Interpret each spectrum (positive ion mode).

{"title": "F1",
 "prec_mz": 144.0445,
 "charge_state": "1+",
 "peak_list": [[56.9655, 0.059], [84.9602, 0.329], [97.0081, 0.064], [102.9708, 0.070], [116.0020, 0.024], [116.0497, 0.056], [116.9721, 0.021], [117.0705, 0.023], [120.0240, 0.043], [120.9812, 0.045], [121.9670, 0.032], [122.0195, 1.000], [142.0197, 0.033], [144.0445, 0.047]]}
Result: Best ion formula, uncertain: C9H6NO+. This scan alone may not settle the call. Some main peaks are unassigned, so the spectrum may be mixed. Observed at 1.5 min.

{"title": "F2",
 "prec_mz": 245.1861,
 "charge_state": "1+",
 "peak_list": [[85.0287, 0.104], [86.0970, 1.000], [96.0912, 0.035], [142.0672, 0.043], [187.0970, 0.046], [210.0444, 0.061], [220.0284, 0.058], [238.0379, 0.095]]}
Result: [M+H]+ of C12H24N2O3; a weak lead is H-Leu-Ile-OH, CCC(C)C(NC(=O)C(N)CC(C)C)C(=O)O or something close to it. Class: Carboxylic acids and derivatives. This scan alone may not settle the call. (p = 0.54). Observed at 1.5 min.
Annotated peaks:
86.0970 C5H12N+ (C7H13NO3 lost)
85.0287 C4H5O2+ (C8H20N2O lost)

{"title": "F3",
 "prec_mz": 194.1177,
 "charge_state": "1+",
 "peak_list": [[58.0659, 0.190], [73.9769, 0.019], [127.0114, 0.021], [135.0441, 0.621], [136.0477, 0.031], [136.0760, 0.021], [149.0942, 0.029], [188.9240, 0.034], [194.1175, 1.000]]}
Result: Tentatively (4-carboxyphenyl)methyl-trimethylazanium, C[N+](C)(C)Cc1ccc(C(=O)O)cc1 (C11H16NO2, [M]+). (p = 0.56). Observed at 1.6 min.
Annotated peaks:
194.1175 C11H16NO2+ (precursor)
135.0441 C8H7O2+ (C3H9N lost)
58.0659 C3H8N+ (C8H8O2 lost)
Possible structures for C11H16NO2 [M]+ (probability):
(4-carboxyphenyl)methyl-trimethylazanium, C[N+](C)(C)Cc1ccc(C(=O)O)cc1 (0.56)
(3-carboxyphenyl)methyl-trimethylazanium, C[N+](C)(C)Cc1cccc(C(=O)O)c1 (0.06)
not listed (0.38)

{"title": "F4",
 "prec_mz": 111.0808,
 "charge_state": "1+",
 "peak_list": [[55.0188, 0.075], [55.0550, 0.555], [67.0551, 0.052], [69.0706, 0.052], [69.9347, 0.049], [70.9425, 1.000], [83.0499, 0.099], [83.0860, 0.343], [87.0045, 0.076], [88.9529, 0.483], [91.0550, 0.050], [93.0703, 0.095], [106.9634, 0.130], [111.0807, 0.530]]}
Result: Composition C7H11O+; not identified further. Observed at 1.6 min.

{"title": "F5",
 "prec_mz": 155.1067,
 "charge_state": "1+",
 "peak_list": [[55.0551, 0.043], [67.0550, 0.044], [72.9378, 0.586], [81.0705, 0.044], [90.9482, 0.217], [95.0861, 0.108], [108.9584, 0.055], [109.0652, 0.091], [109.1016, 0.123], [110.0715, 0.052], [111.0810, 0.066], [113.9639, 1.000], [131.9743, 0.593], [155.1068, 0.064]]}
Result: Likely formula C9H14O2 ([M+H]+, ion C9H15O2+). Some main peaks are unassigned, so the spectrum may be mixed. Observed at 1.7 min.

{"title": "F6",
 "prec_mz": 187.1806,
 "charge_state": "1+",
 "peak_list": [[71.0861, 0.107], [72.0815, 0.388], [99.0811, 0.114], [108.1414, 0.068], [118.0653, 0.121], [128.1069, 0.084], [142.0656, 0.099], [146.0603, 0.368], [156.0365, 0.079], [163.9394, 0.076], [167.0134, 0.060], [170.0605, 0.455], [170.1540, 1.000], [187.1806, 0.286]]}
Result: Best ion formula, uncertain: C10H23N2O+. The call may need more than this one scan. (p = 0.75). Observed at 1.7 min.
Annotated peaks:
187.1806 C10H23N2O+ (precursor)
170.1540 C10H20NO+ (NH3 lost)
128.1069 C7H14NO+ (C3H9N lost)
99.0811 C6H11O+ (C4H12N2 lost)
72.0815 C4H10N+ (C6H13NO lost)
71.0861 C5H11+ (C5H12N2O lost)
Possible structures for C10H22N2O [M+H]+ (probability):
putrescine-C6:0, CCCCCC(=O)NCCCCN (in silico) (0.11)
not listed (0.89)

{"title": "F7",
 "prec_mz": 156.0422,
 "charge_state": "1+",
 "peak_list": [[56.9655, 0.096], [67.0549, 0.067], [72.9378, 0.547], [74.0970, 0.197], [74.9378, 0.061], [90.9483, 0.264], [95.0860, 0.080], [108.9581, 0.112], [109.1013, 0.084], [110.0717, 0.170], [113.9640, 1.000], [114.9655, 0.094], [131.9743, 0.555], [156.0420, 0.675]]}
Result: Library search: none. Formula: undetermined. Observed at 1.7 min.

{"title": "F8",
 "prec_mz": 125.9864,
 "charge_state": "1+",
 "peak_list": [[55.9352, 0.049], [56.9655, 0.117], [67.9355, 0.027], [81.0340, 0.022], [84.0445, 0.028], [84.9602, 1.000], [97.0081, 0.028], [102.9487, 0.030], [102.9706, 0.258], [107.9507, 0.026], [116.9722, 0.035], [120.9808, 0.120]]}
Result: Reads as calcium adduct ion (CaC3H4NO2+). (p = 0.65). Observed at 1.8 min.

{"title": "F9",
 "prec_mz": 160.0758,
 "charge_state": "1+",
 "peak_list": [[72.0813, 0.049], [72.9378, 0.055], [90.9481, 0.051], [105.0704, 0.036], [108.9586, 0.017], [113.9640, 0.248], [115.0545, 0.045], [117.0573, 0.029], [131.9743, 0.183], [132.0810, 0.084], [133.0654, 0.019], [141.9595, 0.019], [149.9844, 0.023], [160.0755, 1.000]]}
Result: Composition C10H10NO+; not identified further. Observed at 1.8 min.

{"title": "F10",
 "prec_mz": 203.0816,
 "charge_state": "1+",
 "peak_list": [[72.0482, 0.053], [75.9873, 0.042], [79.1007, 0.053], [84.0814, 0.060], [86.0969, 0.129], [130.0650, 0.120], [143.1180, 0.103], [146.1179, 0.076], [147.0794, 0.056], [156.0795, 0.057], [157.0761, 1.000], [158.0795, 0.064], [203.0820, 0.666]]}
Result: Likely formula C11H10N2O2 ([M+H]+, ion C11H11N2O2+). (p = 0.86). Observed at 1.9 min.
Annotated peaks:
203.0820 C11H11N2O2+ (precursor)
157.0761 C10H9N2+ (CH2O2 lost)
130.0650 C9H8N+ (C2H3NO2 lost)

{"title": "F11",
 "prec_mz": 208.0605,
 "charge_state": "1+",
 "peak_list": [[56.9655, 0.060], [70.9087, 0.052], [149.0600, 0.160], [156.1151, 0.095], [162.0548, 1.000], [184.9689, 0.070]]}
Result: Likely formula C10H9NO4 ([M+H]+, ion C10H10NO4+). (p = 0.88). Observed at 1.9 min.
Annotated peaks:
162.0548 C9H8NO2+ (CH2O2 lost)
149.0600 C9H9O2+ (CHNO2 lost)

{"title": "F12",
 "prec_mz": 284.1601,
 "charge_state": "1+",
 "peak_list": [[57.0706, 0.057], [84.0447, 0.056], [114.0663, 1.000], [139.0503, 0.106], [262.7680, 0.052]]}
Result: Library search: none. Tentative formulas, best first: C13H22N3O4+, score 0.76. Top candidate: [M+H]+ of C13H21N3O4. If C13H22N3O4+: main product ions: 139.0503 C6H7N2O2+, 114.0663 C4H8N3O+, 84.0447 C4H6NO+, 57.0706 C4H9+. Observed at 1.9 min.

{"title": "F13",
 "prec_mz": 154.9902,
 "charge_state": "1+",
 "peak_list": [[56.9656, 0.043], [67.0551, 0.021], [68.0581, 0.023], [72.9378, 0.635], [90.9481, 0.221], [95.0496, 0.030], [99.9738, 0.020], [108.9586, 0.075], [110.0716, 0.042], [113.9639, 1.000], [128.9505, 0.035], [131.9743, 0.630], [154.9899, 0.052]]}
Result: Likely inorganic or metal-containing ion. (p = 0.80). Observed at 1.9 min.

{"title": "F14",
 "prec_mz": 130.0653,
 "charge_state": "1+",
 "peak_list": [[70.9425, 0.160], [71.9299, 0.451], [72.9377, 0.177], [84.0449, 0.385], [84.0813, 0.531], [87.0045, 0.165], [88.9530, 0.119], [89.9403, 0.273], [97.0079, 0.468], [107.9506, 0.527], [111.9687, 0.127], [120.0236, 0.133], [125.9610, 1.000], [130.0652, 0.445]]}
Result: Best ion formula, uncertain: C9H8N+. Some main peaks are unassigned, so the spectrum may be mixed. Observed at 2.0 min.

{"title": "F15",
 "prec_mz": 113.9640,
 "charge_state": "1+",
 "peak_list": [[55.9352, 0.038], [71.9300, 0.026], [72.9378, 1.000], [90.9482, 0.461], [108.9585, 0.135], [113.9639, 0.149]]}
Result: Reads as iron adduct ion (FeC2H4NO+). (p = 0.97). Observed at 2.0 min.

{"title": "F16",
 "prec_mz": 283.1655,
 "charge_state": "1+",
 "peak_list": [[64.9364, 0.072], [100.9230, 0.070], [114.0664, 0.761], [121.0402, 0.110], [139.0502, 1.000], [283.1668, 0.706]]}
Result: Best ion formula, uncertain: C14H23N2O4+. This ion alone may not settle the call. (p = 0.63). Observed at 2.0 min.
Annotated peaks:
283.1668 C14H23N2O4+ (precursor)
139.0502 C6H7N2O2+ (C8H16O2 lost)
121.0402 C6H5N2O+ (C8H18O3 lost)

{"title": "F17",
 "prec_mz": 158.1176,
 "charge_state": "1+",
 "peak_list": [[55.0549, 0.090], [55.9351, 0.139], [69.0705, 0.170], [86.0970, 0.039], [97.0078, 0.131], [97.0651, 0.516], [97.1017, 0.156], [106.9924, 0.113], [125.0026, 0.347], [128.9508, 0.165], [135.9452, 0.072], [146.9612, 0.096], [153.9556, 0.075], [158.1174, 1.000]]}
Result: Composition C8H16NO2+; not identified further. Observed at 2.0 min.

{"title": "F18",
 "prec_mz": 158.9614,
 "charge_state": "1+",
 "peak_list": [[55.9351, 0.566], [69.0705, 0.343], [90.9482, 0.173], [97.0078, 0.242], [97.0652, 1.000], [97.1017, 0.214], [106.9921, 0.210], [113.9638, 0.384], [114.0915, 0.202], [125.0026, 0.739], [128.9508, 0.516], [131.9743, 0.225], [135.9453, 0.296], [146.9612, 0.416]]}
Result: Reads as iron adduct ion (FeC3H5NO3+). This scan alone may not settle the call. (p = 0.94). Observed at 2.0 min.

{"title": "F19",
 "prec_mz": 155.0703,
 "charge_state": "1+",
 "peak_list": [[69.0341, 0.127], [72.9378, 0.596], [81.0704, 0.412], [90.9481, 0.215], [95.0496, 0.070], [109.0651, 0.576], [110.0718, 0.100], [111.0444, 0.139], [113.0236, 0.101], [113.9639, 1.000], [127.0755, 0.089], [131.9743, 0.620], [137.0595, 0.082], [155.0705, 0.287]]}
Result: Composition C8H11O3+; not identified further. Some main peaks are unassigned, so the spectrum may be mixed. Observed at 2.1 min.

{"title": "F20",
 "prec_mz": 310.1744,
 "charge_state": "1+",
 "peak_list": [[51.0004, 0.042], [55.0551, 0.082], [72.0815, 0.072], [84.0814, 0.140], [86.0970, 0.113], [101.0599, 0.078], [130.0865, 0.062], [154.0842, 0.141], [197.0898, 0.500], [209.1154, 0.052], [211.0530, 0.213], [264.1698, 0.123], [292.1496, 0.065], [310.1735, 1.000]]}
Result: Best ion formula, uncertain: C13H25N3NaO4+. (p = 0.60). Observed at 2.1 min.
Annotated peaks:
310.1735 C13H25N3NaO4+ (precursor)
209.1154 C10H18NaO3+ (C3H7N3O lost)
197.0898 C7H14N2NaO3+ (C6H11NO lost)
154.0842 C6H13NNaO2+ (C7H12N2O2 lost)
130.0865 C6H12NO2+ (C7H13N2NaO2 lost)
101.0599 C5H9O2+
86.0970 C5H12N+
84.0814 C5H10N+
72.0815 C4H10N+
55.0551 C4H7+

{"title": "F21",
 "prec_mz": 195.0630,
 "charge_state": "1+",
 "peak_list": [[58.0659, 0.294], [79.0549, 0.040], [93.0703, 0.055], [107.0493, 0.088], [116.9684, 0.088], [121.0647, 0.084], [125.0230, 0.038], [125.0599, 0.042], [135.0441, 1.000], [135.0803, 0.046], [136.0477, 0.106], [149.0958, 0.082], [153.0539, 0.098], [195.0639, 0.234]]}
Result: Best ion formula, uncertain: C8H12NaO4+. This ion alone may not settle the call. (p = 0.51). Observed at 2.1 min.
Annotated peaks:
195.0639 C8H12NaO4+ (precursor)
153.0539 C8H9O3+ (H3NaO lost)
135.0441 C8H7O2+ (H5NaO2 lost)
125.0599 C7H9O2+ (CH3NaO2 lost)
121.0647 C8H9O+ (H3NaO3 lost)
107.0493 C7H7O+ (CH5NaO3 lost)
93.0703 C7H9+ (CH3NaO4 lost)

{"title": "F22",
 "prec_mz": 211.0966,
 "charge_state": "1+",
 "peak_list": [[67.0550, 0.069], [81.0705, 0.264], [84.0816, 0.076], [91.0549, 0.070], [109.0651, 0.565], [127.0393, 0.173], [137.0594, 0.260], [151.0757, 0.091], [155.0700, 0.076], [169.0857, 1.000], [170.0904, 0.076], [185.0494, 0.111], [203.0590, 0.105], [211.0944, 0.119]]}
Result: Likely formula C11H14O4 ([M+H]+, ion C11H15O4+). (p = 0.87). Observed at 2.1 min.
Annotated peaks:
211.0944 C11H15O4+ (precursor)
169.0857 C9H13O3+ (C2H2O lost)
155.0700 C8H11O3+ (C3H4O lost)
151.0757 C9H11O2+ (C2H4O2 lost)
137.0594 C8H9O2+ (C3H6O2 lost)
127.0393 C6H7O3+ (C5H8O lost)
109.0651 C7H9O+ (C4H6O3 lost)
91.0549 C7H7+ (C4H8O4 lost)
81.0705 C6H9+ (C5H6O4 lost)
67.0550 C5H7+ (C6H8O4 lost)

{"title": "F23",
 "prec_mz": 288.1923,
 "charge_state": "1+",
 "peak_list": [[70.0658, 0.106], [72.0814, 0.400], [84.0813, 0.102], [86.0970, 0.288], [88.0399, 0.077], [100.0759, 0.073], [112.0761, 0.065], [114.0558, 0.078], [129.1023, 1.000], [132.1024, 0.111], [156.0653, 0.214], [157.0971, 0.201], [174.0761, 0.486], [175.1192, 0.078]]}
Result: Best ion formula, uncertain: C13H26N3O4+. This ion alone may not settle the call. (p = 0.69). Observed at 2.1 min.
Annotated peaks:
174.0761 C7H12NO4+ (C6H14N2 lost)
157.0971 C7H13N2O2+ (C6H13NO2 lost)
156.0653 C7H10NO3+ (C6H16N2O lost)
132.1024 C6H14NO2+ (C7H12N2O2 lost)
129.1023 C6H13N2O+ (C7H13NO3 lost)
114.0558 C5H8NO2+ (C8H18N2O2 lost)
112.0761 C6H10NO+ (C7H16N2O3 lost)
100.0759 C5H10NO+ (C8H16N2O3 lost)
88.0399 C3H6NO2+
86.0970 C5H12N+
84.0813 C5H10N+
72.0814 C4H10N+
70.0658 C4H8N+

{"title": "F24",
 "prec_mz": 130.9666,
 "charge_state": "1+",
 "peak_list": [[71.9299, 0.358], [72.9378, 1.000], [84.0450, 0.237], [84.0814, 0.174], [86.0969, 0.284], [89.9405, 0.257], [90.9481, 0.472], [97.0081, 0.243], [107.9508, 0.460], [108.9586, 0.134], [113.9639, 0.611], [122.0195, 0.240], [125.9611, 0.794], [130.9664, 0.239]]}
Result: Likely inorganic or metal-containing ion. (p = 0.80). Observed at 2.1 min.

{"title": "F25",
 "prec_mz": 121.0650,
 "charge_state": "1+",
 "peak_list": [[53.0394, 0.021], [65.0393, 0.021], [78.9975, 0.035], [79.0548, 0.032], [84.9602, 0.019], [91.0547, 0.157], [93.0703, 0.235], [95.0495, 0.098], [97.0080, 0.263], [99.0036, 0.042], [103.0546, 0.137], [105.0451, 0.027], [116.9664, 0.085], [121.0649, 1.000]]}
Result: Composition C8H9O+; not identified further. This scan alone may not settle the call. (p = 0.98). Observed at 2.1 min.
Annotated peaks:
121.0649 C8H9O+ (precursor)
103.0546 C8H7+ (H2O lost)
95.0495 C6H7O+ (C2H2 lost)
93.0703 C7H9+ (CO lost)
91.0547 C7H7+ (CH2O lost)
79.0548 C6H7+ (C2H2O lost)
65.0393 C5H5+ (C3H4O lost)
53.0394 C4H5+ (C4H4O lost)

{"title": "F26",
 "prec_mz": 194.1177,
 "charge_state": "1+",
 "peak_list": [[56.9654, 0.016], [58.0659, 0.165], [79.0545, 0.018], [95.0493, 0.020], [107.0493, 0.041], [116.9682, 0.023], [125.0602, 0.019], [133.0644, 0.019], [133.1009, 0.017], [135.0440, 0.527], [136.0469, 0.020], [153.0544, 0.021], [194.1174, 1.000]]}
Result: Tentatively (4-carboxyphenyl)methyl-trimethylazanium, C[N+](C)(C)Cc1ccc(C(=O)O)cc1 (C11H16NO2, [M]+). (p = 0.56). Observed at 2.1 min.
Annotated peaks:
194.1174 C11H16NO2+ (precursor)
135.0440 C8H7O2+ (C3H9N lost)
107.0493 C7H7O+ (C4H9NO lost)
58.0659 C3H8N+ (C8H8O2 lost)
Possible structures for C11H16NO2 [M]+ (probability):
(4-carboxyphenyl)methyl-trimethylazanium, C[N+](C)(C)Cc1ccc(C(=O)O)cc1 (0.56)
(3-carboxyphenyl)methyl-trimethylazanium, C[N+](C)(C)Cc1cccc(C(=O)O)c1 (0.06)
not listed (0.38)

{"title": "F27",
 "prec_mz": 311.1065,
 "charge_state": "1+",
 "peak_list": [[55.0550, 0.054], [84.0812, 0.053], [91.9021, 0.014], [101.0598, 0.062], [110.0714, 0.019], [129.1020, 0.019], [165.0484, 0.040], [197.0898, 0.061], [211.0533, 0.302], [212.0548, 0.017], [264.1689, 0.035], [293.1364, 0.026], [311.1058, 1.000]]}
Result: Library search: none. Formula: undetermined. Mass differences fit C6H10O4 to 165.0484. Low-mass fragments fit 129.1020 C6H13N2O+, 110.0714 C5H8N3+, 101.0598 C5H9O2+, 84.0812 C5H10N+. Observed at 2.1 min.

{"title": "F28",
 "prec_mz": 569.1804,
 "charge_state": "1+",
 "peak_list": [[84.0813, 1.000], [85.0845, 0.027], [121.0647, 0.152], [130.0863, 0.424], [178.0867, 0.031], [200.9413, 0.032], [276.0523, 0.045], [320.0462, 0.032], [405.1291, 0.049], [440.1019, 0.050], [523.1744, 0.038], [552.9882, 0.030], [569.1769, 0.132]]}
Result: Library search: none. Tentative formulas, best first: C25H33N2O11S+, score 0.29. Low-mass fragments fit 130.0863 C6H12NO2+, 121.0647 C8H9O+, 84.0813 C5H10N+. Observed at 2.1 min.

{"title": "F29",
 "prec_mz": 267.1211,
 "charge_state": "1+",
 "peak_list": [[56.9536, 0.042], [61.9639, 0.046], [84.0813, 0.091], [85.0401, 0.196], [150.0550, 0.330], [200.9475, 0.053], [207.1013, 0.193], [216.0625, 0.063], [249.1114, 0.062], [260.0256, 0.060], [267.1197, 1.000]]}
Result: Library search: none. Formula: undetermined. Mass differences fit H2O to 249.1114, C2H4O2 to 207.1013. Low-mass fragments fit 85.0401 C3H5N2O+, 84.0813 C5H10N+. Observed at 2.2 min.

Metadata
Organism or sample type: Rattus norvegicus
MS platform: Q Exactive
Study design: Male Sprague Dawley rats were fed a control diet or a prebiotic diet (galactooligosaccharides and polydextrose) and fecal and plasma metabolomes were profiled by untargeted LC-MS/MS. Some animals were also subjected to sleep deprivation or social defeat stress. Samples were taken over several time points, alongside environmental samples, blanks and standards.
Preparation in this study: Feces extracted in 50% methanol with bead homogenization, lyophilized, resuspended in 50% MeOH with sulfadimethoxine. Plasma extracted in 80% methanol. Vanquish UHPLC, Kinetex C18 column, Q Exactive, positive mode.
Time: time point 2
Extract: methanol-water methanol-water (1:1)
Latitude and longitude as deposited: 42.06 N, 87.67 W
Method: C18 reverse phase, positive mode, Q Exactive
Material: feces
Treatment: prebiotic diet (GOS and polydextrose)
Strain: Sprague Dawley
Data set: ONR Primary - Stool and Plasma
